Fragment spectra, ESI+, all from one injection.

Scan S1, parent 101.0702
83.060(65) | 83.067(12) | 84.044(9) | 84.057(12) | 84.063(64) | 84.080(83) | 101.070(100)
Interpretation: Ion formula probably C4H9N2O+. This ion alone may not settle the call. Retention 0.3 min.

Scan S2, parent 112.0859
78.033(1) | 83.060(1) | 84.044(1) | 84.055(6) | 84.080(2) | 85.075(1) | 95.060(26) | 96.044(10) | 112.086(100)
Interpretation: [M+H]+ of C5H9N3, probably Histamine, NCCc1c[nH]cn1. (p = 0.81). Retention 0.4 min.
Possible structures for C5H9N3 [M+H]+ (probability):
  Histamine, NCCc1c[nH]cn1 (0.81)
  none of these (0.19)
Peaks:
  84.055 = C3H6N3+ loss of C2H4
  95.060 = C5H7N2+ loss of NH3
  112.086 = C5H10N3+ (precursor)

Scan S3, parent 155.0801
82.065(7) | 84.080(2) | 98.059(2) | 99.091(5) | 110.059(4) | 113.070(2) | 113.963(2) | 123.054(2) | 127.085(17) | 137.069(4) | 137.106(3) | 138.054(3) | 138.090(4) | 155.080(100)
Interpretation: [M+H]+ of C7H10N2O2; probably Cyclo-prolylglycine, O=C1NCC(=O)N2CCCC12 or a near isomer. (p = 0.82). Retention 0.4 min.
Possible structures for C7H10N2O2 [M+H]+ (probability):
  Cyclo-prolylglycine, O=C1NCC(=O)N2CCCC12 (0.82)
  none of these (0.18)
Peaks:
  82.065 = C5H8N+ loss of C2H3NO2
  84.080 = C5H10N+ loss of C2HNO2
  98.059 = C5H8NO+ loss of C2H3NO
  99.091 = C5H11N2+ loss of C2O2
  110.059 = C6H8NO+ loss of CH3NO
  113.070 = C5H9N2O+ loss of C2H2O
  123.054 = C6H7N2O+ loss of CH4O
  127.085 = C6H11N2O+ loss of CO
  137.069 = C7H9N2O+ loss of H2O
  138.054 = C7H8NO2+ loss of NH3
  155.080 = C7H11N2O2+ (precursor)

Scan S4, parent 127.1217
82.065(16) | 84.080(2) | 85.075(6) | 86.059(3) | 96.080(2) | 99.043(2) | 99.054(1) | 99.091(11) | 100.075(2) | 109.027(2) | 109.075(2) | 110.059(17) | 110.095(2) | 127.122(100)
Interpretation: Likely formula C7H14N2 ([M+H]+, ion C7H15N2+). (p = 0.86). Retention 0.5 min.
Possible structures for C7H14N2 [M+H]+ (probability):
  1,5-diazabicyclo[4.3.0]nonane, C1CNC2CCCN2C1 (0.06)
  2-butyl-4,5-dihydro-1H-imidazole, CCCCC1=NCCN1 (0.05)
  none of these (0.89)
Peaks:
  82.065 = C5H8N+ loss of C2H7N
  84.080 = C5H10N+ loss of C2H5N
  85.075 = C4H9N2+ loss of C3H6
  96.080 = C6H10N+ loss of CH5N
  99.091 = C5H11N2+ loss of C2H4
  110.095 = C7H12N+ loss of NH3
  127.122 = C7H15N2+ (precursor)

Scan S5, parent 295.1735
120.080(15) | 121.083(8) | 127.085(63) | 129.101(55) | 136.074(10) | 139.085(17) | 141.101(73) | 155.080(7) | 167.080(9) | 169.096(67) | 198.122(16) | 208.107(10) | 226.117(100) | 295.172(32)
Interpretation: Low-mass fragments fit 120.080 C8H10N+. Retention 0.6 min.

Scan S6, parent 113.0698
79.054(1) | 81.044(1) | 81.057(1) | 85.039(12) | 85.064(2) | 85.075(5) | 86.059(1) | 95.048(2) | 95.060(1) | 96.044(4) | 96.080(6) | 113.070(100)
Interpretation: Likely formula C5H8N2O ([M+H]+, ion C5H9N2O+). (p = 0.88). Retention 0.6 min.
Peaks:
  81.044 = C4H5N2+ loss of CH4O
  85.039 = C3H5N2O+ loss of C2H4
  85.075 = C4H9N2+ loss of CO
  86.059 = C4H8NO+ loss of HCN
  95.060 = C5H7N2+ loss of H2O
  96.044 = C5H6NO+ loss of NH3
  113.070 = C5H9N2O+ (precursor)

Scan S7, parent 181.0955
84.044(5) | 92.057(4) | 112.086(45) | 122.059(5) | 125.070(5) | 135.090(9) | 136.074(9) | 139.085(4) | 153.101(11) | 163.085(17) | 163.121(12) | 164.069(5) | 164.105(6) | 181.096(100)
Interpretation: The ion is C9H13N2O2+. (p = 0.96). Retention 0.6 min.
Peaks:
  84.044 = C4H6NO+ loss of C5H7NO
  122.059 = C7H8NO+ loss of C2H5NO
  125.070 = C6H9N2O+ loss of C3H4O
  135.090 = C8H11N2+ loss of CH2O2
  136.074 = C8H10NO+ loss of CH3NO
  139.085 = C7H11N2O+ loss of C2H2O
  153.101 = C8H13N2O+ loss of CO
  163.085 = C9H11N2O+ loss of H2O
  164.069 = C9H10NO2+ loss of NH3
  181.096 = C9H13N2O2+ (precursor)

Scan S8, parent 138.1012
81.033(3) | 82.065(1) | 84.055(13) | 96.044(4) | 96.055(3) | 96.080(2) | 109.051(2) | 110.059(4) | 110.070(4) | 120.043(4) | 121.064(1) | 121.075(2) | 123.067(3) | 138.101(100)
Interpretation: Likely formula C7H11N3 ([M+H]+, ion C7H12N3+). (p = 0.77). Retention 0.6 min.
Peaks:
  82.065 = C5H8N+ loss of C2H4N2
  84.055 = C3H6N3+ loss of C4H6
  96.055 = C4H6N3+ loss of C3H6
  96.080 = C6H10N+ loss of CH2N2
  110.070 = C5H8N3+ loss of C2H4
  121.075 = C7H9N2+ loss of NH3
  138.101 = C7H12N3+ (precursor)

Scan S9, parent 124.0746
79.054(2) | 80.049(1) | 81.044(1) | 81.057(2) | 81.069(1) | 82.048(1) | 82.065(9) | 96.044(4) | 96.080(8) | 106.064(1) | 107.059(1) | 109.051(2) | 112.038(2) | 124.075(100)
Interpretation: Likely formula C7H9NO ([M+H]+, ion C7H10NO+). (p = 0.82). Retention 0.6 min.
Peaks:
  79.054 = C6H7+ loss of CH3NO
  80.049 = C5H6N+ loss of C2H4O
  81.069 = C6H9+ loss of HNCO
  82.065 = C5H8N+ loss of C2H2O
  96.044 = C5H6NO+ loss of C2H4
  96.080 = C6H10N+ loss of CO
  106.064 = C7H8N+ loss of H2O
  109.051 = C6H7NO+•
  124.075 = C7H10NO+ (precursor)

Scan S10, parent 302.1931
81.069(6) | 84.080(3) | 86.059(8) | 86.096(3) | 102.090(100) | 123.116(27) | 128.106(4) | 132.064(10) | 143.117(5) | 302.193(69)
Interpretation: [M+H]+ of C15H27NO5; best candidate, uncertain: CC1(C)CC(OC(=O)CCC(=O)O)CC(C)(C)N1CCO. (p = 0.56). Retention 0.7 min.
Possible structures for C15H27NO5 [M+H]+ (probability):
  CC1(C)CC(OC(=O)CCC(=O)O)CC(C)(C)N1CCO (0.56)
  CC1(C)CC(O)CC(C)(C)N1CCOC(=O)CCC(=O)O (0.07)
  CCON1C(C)(C)CC(OC(=O)CCC(=O)O)CC1(C)C (0.03)
  none of these (0.34)
Peaks:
  81.069 = C6H9+
  86.059 = C4H8NO+
  102.090 = C5H12NO+
  123.116 = C9H15+
  128.106 = C7H14NO+
  132.064 = C5H10NO3+
  302.193 = C15H28NO5+ (precursor)

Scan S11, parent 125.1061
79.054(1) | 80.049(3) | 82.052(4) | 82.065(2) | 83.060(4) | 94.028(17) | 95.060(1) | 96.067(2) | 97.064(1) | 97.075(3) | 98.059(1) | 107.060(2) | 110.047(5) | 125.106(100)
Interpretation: The ion is C7H13N2+. Retention 0.8 min.

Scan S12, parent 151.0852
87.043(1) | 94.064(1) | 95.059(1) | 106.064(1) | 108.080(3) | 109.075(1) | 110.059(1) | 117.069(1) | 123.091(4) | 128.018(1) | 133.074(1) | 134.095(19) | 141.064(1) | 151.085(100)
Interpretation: Likely formula C8H10N2O ([M+H]+, ion C8H11N2O+). Retention 0.9 min.

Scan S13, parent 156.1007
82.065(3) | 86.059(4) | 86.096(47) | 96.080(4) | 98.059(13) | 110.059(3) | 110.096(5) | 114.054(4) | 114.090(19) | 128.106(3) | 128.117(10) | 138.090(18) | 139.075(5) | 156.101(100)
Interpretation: Likely formula C8H13NO2 ([M+H]+, ion C8H14NO2+). (p = 0.80). Retention 1.0 min.
Possible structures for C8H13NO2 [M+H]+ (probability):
  N-(3-hydroxypropyl)pent-4-ynamide, C#CCCC(=O)NCCCO (0.10)
  none of these (0.90)
Peaks:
  82.065 = C5H8N+ loss of C3H6O2
  86.059 = C4H8NO+ loss of C4H6O
  86.096 = C5H12N+ loss of C3H2O2
  96.080 = C6H10N+ loss of C2H4O2
  98.059 = C5H8NO+ loss of C3H6O
  110.059 = C6H8NO+ loss of C2H6O
  110.096 = C7H12N+ loss of CH2O2
  114.054 = C5H8NO2+ loss of C3H6
  114.090 = C6H12NO+ loss of C2H2O
  128.106 = C7H14NO+ loss of CO
  138.090 = C8H12NO+ loss of H2O
  139.075 = C8H11O2+ loss of NH3
  156.101 = C8H14NO2+ (precursor)

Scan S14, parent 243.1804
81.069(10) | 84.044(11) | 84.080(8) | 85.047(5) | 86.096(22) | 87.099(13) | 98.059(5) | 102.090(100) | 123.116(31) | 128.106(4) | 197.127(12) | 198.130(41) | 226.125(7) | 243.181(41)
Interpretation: Ion formula probably C11H23N4O2+. This ion alone may not settle the call. (p = 0.52). Retention 1.3 min.
Peaks:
  81.069 = C6H9+
  84.044 = C4H6NO+
  84.080 = C5H10N+
  86.096 = C5H12N+
  98.059 = C5H8NO+
  102.090 = C5H12NO+
  123.116 = C9H15+
  128.106 = C7H14NO+
  197.127 = C10H17N2O2+ loss of CH6N2
  243.181 = C11H23N4O2+ (precursor)

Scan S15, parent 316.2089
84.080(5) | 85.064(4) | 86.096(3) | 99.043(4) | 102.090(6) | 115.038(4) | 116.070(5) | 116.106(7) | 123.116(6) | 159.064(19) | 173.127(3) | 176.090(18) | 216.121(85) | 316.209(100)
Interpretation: [M+H]+ of C16H29NO5; best candidate, uncertain: COC(=O)CCC(=O)OCCN1C(C)(C)CC(O)CC1(C)C. (p = 0.65). Retention 1.3 min.
Possible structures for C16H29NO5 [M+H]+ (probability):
  COC(=O)CCC(=O)OCCN1C(C)(C)CC(O)CC1(C)C (0.65)
  C=C(CC(=O)OC)OOCCN1C(C)(C)CC(O)CC1(C)C (0.06)
  COC(=O)CCC(=O)OCCN1C(C)(C)CCC(O)C1(C)C (0.03)
  none of these (0.26)
Peaks:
  84.080 = C5H10N+
  85.064 = C5H9O+
  99.043 = C5H7O2+
  102.090 = C5H12NO+
  115.038 = C5H7O3+
  116.070 = C5H10NO2+
  116.106 = C6H14NO+
  123.116 = C9H15+
  159.064 = C7H11O4+
  176.090 = C7H14NO4+
  216.121 = C10H18NO4+
  316.209 = C16H30NO5+ (precursor)

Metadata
Source: Homo sapiens
Mass spectrometer: Q Exactive
Study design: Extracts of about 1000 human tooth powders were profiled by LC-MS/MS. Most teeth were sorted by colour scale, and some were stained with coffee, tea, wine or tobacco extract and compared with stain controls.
Material: tooth powder
Method: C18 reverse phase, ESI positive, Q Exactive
Clinical group: no disease reported
Extract: methanol-water (1:1)
Title: phase2 1000 teeth
